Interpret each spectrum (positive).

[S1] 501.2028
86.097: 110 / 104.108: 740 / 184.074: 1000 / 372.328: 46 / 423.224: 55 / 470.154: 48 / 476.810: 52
Fragments with one fitting formula: 104.108 C5H14NO+, 86.097 C5H12N+. Possible markers: 104.108 (choline). Ranked ion formulas (unconfirmed): C29H29N2O6+ (score 0.13, explains 79%). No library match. RT = 6.3 min

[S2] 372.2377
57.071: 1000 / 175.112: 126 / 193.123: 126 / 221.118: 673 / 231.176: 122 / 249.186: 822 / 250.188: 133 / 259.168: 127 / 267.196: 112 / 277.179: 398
Tentative composition C19H34NO6+. Estimated probability 0.63. RT = 9.4 min.
Assigned peaks: 57.071 C4H9+ | 175.112 C12H15O+ | 193.123 C12H17O2+ | 231.176 C16H23O+ | 249.186 C16H25O2+ | 267.196 C16H27O3+

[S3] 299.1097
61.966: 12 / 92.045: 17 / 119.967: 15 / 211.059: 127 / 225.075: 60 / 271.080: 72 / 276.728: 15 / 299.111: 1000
[M+Na]+ of C12H20O7, probably Triethyl citrate, CCOC(=O)CC(O)(CC(=O)OCC)C(=O)OCC. Class: Carboxylic acids and derivatives. Estimated probability 0.73. RT = 6.5 min.
Possible structures for C12H20O7 [M+Na]+ (probability): Triethyl citrate, CCOC(=O)CC(O)(CC(=O)OCC)C(=O)OCC 73% | none of these 27%
Assigned peaks: 211.059 C8H12NaO5+ (C4H8O2 lost) | 225.075 C9H14NaO5+ (C3H6O2 lost) | 271.080 C10H16NaO7+ (C2H4 lost) | 299.111 C12H20NaO7+ precursor

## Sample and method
Organism or sample type: Homo sapiens
Mass spectrometer: Q Exactive
Run details: material: cultured cells
Dataset: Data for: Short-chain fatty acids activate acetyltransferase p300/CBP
